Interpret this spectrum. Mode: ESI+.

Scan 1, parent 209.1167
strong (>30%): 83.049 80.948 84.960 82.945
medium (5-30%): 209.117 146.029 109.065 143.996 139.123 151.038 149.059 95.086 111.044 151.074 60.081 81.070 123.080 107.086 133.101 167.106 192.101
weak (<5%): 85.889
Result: Ion formula probably C12H17O3+. Some main peaks are unassigned, so the spectrum may be mixed. Eluted at 3.5 min.

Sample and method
Organism or sample type: Homo sapiens
Instrument: Q Exactive
Sample: material: blood plasma
Study: U19 ADNI Go Baseline Metabolomic Samples
